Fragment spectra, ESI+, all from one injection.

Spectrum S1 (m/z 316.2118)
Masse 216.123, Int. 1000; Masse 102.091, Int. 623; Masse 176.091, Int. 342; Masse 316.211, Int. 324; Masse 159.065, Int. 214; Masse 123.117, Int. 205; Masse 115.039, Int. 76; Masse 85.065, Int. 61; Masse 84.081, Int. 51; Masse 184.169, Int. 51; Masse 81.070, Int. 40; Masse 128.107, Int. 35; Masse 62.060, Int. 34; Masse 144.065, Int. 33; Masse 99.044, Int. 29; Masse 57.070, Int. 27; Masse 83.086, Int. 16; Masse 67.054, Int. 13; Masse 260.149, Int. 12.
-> [M+H]+ of C16H29NO5; best candidate, uncertain: COC(=O)CCC(=O)OCCN1C(C)(C)CC(O)CC1(C)C. Confidence 0.51. RT = 436 s.
Possible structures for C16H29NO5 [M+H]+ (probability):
  0.51 COC(=O)CCC(=O)OCCN1C(C)(C)CC(O)CC1(C)C
  0.06 C=C(CC(=O)OC)OOCCN1C(C)(C)CC(O)CC1(C)C
  0.03 COC(=O)CCC(=O)OCCN1C(C)(C)CCC(O)C1(C)C
  0.40 other
Annotated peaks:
  84.081 C5H10N+
  85.065 C5H9O+
  102.091 C5H12NO+
  115.039 C5H7O3+
  123.117 C9H15+
  159.065 C7H11O4+
  176.091 C7H14NO4+
  184.169 C11H22NO+
  216.123 C10H18NO4+
  316.211 precursor

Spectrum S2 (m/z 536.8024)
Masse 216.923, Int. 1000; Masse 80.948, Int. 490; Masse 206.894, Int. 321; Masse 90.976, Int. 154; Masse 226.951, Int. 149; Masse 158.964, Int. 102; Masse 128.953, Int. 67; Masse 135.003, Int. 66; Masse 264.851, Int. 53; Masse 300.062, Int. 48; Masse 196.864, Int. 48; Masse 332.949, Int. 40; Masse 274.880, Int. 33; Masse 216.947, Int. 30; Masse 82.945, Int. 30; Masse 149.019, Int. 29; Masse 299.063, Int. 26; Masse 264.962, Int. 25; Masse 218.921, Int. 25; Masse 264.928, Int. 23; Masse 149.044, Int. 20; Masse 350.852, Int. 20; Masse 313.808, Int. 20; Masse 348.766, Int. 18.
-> Reads as inorganic or metal-containing ion. Confidence 0.80. RT = 435 s

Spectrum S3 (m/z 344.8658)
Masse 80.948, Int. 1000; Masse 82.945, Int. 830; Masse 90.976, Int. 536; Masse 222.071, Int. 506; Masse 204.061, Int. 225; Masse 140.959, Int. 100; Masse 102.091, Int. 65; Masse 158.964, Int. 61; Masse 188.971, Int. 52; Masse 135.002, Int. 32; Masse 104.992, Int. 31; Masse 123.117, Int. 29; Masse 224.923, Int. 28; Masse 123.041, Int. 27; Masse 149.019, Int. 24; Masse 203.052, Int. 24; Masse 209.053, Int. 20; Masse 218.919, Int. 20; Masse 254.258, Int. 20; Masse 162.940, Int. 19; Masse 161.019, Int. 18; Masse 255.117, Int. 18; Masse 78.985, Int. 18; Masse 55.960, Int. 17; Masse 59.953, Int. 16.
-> Reads as inorganic or metal-containing ion. Confidence 0.80. RT = 437 s

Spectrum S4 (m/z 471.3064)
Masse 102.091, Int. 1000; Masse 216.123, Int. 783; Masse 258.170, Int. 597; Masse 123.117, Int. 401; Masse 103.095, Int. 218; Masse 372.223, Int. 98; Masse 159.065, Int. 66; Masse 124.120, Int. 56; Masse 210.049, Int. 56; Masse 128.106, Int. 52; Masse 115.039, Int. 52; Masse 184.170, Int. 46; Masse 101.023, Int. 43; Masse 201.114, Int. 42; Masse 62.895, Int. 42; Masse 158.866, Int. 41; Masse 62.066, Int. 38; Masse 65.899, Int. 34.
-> Ion formula probably C24H43N2O7+. This scan alone may not settle the call. Confidence 0.76. RT = 439 s.
Annotated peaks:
  101.023 C4H5O3+
  102.091 C5H12NO+
  115.039 C5H7O3+
  123.117 C9H15+
  128.106 C7H14NO+
  159.065 C7H11O4+
  216.123 C10H18NO4+
  258.170 C13H24NO4+

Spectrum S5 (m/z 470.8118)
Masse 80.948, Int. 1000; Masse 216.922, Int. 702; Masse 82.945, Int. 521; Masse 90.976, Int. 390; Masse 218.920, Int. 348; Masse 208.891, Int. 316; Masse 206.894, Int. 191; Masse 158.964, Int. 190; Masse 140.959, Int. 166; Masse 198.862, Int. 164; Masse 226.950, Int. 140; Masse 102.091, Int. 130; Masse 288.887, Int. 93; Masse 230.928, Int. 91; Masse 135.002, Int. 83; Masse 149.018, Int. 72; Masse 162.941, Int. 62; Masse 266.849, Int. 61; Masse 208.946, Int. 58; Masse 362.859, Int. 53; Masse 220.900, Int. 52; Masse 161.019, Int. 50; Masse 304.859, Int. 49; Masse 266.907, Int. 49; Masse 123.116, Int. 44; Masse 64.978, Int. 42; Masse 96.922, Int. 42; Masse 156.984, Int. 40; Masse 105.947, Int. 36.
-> Reads as inorganic or metal-containing ion. Confidence 0.80. RT = 438 s

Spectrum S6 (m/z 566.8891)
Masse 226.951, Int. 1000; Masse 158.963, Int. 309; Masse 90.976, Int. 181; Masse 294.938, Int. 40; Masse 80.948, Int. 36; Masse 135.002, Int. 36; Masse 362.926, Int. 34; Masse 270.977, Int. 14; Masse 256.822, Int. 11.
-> Reads as inorganic or metal-containing ion. Confidence 0.80. RT = 440 s

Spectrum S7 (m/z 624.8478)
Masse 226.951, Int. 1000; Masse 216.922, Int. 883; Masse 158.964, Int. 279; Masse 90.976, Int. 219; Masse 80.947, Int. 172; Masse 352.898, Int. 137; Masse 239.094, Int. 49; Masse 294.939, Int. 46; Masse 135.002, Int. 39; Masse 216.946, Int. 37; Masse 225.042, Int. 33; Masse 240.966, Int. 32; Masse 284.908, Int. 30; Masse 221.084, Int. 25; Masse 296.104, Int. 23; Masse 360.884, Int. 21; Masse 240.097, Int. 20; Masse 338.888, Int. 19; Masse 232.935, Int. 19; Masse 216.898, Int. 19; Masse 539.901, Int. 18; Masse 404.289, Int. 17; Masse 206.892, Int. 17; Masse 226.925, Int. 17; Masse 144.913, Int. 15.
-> Reads as inorganic or metal-containing ion. Confidence 0.80. RT = 437 s

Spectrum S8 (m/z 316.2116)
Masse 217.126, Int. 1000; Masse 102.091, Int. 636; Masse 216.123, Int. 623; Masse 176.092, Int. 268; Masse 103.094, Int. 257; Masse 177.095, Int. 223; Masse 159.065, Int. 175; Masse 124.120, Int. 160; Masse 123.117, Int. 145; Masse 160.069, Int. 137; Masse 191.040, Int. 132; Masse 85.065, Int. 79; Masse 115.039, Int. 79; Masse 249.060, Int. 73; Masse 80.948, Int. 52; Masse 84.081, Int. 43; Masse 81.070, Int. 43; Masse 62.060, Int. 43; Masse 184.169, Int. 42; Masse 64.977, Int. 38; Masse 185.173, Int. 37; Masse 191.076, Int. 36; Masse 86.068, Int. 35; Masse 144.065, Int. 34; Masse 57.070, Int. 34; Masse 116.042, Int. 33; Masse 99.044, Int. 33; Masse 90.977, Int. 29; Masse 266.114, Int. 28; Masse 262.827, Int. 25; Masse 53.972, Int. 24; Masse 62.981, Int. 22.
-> Composition C16H30NO5+; not identified further. Some main peaks are unassigned, so the spectrum may be mixed. RT = 438 s

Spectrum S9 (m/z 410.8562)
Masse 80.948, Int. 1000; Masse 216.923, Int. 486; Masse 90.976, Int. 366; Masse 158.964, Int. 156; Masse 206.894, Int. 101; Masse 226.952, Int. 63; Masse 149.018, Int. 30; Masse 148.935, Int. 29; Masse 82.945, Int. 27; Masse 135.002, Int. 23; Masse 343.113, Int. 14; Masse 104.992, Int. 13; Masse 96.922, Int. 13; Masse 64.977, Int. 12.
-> Reads as inorganic or metal-containing ion. Confidence 0.80. RT = 439 s

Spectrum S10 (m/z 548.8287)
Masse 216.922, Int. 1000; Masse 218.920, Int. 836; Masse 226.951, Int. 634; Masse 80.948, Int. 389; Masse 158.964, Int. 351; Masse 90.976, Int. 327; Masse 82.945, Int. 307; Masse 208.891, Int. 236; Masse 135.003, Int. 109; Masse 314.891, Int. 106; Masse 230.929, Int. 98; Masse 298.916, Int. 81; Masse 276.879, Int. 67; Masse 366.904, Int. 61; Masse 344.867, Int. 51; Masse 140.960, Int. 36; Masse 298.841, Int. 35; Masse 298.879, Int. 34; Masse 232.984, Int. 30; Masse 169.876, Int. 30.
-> Reads as inorganic or metal-containing ion. Confidence 0.80. RT = 437 s

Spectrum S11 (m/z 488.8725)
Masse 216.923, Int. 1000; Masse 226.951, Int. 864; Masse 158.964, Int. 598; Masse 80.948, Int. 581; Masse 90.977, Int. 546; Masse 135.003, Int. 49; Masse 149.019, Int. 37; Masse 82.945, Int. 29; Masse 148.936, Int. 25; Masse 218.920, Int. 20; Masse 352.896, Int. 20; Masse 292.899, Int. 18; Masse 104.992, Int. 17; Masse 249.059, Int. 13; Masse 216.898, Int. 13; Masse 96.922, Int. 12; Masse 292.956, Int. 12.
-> Reads as inorganic or metal-containing ion. Confidence 0.80. RT = 439 s

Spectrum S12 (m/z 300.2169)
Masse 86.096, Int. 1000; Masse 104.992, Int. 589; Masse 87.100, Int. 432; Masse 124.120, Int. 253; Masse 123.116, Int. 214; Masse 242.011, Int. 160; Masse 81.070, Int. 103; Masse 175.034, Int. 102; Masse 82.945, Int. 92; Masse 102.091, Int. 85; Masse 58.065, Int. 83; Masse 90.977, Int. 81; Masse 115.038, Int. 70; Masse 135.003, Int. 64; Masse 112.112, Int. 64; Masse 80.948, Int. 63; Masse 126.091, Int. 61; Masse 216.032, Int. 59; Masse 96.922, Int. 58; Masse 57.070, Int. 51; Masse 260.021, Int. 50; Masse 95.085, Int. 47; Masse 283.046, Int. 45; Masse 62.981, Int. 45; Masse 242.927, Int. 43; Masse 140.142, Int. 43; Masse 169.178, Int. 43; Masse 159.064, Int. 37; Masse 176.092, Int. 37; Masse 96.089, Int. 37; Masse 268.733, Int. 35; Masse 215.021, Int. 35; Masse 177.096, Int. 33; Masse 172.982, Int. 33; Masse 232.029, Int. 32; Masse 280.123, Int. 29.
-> Composition C16H30NO4+; not identified further. Some main peaks are unassigned, so the spectrum may be mixed. RT = 436 s

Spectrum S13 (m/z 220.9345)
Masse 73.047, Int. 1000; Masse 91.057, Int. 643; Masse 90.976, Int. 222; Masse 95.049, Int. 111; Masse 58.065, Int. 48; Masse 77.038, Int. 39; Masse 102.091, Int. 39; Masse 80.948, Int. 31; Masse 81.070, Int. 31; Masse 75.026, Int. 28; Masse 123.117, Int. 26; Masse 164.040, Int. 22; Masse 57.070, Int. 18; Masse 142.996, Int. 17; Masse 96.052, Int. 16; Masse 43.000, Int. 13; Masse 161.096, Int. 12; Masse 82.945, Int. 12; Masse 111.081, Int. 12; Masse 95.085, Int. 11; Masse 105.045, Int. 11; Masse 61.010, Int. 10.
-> Reads as siloxane background ion. Confidence 0.95. RT = 440 s

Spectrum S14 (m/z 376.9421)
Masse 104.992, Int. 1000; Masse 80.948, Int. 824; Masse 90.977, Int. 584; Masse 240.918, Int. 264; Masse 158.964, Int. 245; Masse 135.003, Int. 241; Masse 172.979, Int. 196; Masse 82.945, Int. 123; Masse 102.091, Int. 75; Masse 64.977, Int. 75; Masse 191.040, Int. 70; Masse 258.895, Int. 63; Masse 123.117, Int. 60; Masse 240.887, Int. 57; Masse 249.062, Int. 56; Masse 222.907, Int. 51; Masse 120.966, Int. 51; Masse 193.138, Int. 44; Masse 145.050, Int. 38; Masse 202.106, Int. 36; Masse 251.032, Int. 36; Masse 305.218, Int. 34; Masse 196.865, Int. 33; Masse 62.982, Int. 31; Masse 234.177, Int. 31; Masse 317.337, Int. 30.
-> Reads as inorganic or metal-containing ion. Confidence 0.80. RT = 434 s

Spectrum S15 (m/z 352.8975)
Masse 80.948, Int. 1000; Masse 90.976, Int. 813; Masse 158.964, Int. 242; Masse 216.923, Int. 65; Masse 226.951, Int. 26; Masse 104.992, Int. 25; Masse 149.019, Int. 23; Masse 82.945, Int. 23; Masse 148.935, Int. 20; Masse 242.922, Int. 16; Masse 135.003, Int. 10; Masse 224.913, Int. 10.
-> Reads as inorganic or metal-containing ion. Confidence 0.80. RT = 437 s

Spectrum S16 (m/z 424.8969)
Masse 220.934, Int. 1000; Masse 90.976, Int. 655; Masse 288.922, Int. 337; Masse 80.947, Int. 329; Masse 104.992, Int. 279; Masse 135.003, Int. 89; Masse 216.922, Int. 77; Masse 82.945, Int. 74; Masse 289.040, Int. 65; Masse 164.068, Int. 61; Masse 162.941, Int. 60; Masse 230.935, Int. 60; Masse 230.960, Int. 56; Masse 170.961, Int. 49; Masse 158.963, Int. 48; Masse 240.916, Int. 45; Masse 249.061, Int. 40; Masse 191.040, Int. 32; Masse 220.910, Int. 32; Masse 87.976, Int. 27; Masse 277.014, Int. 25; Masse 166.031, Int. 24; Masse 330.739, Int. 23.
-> Reads as inorganic or metal-containing ion. Confidence 0.80. RT = 437 s

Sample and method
Sample origin: Homo sapiens
Mass spectrometer: Orbitrap Eclipse
Material: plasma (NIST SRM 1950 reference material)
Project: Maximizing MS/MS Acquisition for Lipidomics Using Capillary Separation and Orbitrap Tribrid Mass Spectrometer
